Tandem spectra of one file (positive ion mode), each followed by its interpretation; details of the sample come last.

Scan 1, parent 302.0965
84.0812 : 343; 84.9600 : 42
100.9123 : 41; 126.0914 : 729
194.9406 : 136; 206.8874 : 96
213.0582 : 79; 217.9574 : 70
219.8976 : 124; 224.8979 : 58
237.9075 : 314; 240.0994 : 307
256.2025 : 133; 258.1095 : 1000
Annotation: Small ions: 84.0812 C5H10N+. Possible markers: 84.0812 (lysine or pipecolate immonium). It comes off at 1.8 min.

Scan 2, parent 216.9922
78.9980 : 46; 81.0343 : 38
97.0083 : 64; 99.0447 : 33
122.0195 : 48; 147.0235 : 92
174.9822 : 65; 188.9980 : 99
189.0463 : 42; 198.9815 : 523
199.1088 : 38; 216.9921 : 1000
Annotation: Neutral losses: H2O to 198.9815, CO to 188.9980, C2H2O to 174.9822. It comes off at 0.6 min.

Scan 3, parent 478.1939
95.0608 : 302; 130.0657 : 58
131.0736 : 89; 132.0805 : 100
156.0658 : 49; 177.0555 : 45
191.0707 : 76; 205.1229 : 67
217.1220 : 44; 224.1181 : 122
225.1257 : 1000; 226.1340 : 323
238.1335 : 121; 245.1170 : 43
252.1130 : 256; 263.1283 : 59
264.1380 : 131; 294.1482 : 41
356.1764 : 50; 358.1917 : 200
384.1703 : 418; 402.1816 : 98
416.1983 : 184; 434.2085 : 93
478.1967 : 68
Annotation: Small ions: 132.0805 C9H10N+, 130.0657 C9H8N+, 95.0608 C5H7N2+. Tentative formulas, best first: C24H29N3NaO6+, score 0.09. It comes off at 2.5 min.

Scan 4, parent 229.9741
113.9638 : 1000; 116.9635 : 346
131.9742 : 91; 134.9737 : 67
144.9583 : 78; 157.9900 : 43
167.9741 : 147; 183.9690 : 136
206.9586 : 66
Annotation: Likely inorganic or metal-containing ion. It comes off at 0.8 min.

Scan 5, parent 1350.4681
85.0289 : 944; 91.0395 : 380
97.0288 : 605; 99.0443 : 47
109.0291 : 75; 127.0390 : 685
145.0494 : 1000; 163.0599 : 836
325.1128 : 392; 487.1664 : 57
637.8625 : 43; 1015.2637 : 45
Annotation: Small ions: 145.0494 C6H9O4+, 127.0390 C6H7O3+, 97.0288 C5H5O2+, 91.0395 C3H7O3+, 85.0289 C4H5O2+. It comes off at 0.7 min.

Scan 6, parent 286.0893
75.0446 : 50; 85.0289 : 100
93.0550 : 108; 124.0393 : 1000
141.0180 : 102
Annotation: Best ion formula, uncertain: C10H17NNaO7+. This ion alone may not settle the call. It comes off at 0.6 min.
Peak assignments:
  m/z 75.0446 C3H7O2+
  m/z 85.0289 C4H5O2+
  m/z 93.0550 C3H9O3+
  m/z 124.0393 C6H6NO2+
  m/z 141.0180 C6H5O4+

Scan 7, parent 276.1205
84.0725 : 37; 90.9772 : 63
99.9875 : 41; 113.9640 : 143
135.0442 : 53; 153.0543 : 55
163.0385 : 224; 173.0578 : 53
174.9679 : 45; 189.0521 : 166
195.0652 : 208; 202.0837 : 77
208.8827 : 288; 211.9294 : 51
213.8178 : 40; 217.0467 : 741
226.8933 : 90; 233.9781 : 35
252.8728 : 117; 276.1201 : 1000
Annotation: C13H19NNaO4+; most likely C13H19NO4 as [M+Na]+. No structure assigned. It comes off at 1.1 min.
Ranked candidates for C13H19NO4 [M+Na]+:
  0.11 COc1cc(CC(C(=O)[O-])[N+](C)(C)C)ccc1O (in silico)
  0.07 COc1ccc(CC(C(=O)[O-])[N+](C)(C)C)cc1O (in silico)
  0.82 other
Peak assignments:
  m/z 135.0442 C8H7O2+
  m/z 153.0543 C8H9O3+
  m/z 163.0385 C9H7O3+
  m/z 173.0578 C9H10NaO2+
  m/z 189.0521 C9H10NaO3+
  m/z 195.0652 C10H11O4+
  m/z 202.0837 C10H13NNaO2+
  m/z 217.0467 C10H10NaO4+
  m/z 276.1201 C13H19NNaO4+ precursor

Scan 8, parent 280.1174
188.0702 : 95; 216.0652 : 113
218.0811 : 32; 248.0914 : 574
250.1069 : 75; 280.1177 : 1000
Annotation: Best ion formula, uncertain: C14H18NO5+. It comes off at 2.5 min.
Peak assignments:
  m/z 188.0702 C11H10NO2+
  m/z 216.0652 C12H10NO3+
  m/z 218.0811 C12H12NO3+
  m/z 248.0914 C13H14NO4+
  m/z 250.1069 C13H16NO4+
  m/z 280.1177 C14H18NO5+ precursor

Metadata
Source: Stachytarpheta cayennensis
MS platform: Q Exactive
Extract: methanol-water (4:1)
Method: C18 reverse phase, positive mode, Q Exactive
Material: plant
Latitude and longitude as deposited: 21.59 N, 157.96 W
Title: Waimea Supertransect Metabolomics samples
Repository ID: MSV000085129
